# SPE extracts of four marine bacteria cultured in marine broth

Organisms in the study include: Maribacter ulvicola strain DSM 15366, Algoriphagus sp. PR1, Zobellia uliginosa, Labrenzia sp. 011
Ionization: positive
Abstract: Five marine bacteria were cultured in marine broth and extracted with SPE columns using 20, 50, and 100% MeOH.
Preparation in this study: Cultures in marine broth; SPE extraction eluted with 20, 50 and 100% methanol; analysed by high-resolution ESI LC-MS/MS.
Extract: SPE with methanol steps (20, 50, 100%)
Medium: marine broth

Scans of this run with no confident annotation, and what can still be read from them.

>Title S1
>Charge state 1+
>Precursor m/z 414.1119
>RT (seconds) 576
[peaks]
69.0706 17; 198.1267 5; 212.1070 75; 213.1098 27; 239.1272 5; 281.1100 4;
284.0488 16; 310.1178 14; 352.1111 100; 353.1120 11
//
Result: Ranked ion formulas (unconfirmed): C20H20N3O5S+ (87% of fragment height). Top candidate: [M+H]+ of C20H19N3O5S. Assuming C20H20N3O5S+: main product ions: 352.1111 C19H18N3O2S+, 310.1178 C17H16N3O3+, 284.0488 C14H10N3O2S+, 281.1100 C17H17N2S+, 198.1267 C14H16N+, 69.0706 C5H9+.

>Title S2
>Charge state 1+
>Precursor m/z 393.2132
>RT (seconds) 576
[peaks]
69.0706 11 <C5H9+>; 70.0659 18 <C4H8N+>; 86.0604 4 <C4H8NO+>; 116.0708 100 <C5H10NO2+>; 246.0944 23; 250.1548 92 <C13H20N3O2+>;
251.1580 9; 352.1105 36; 362.1751 7
//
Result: Best ion formula, uncertain: C19H29N4O5+.

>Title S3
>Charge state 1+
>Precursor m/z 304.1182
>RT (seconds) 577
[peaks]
71.0914 4; 97.0532 4; 149.1324 4; 188.1071 4 <C12H14NO+>; 199.0537 13; 212.1067 5 <C14H14NO+>;
214.1225 100 <C14H16NO+>; 215.1262 10; 216.1015 74 <C13H14NO2+>; 217.1048 15; 223.1331 4; 241.1331 54;
258.1121 17 <C15H16NO3+>
//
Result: Best ion formula, uncertain: C16H18NO5+.
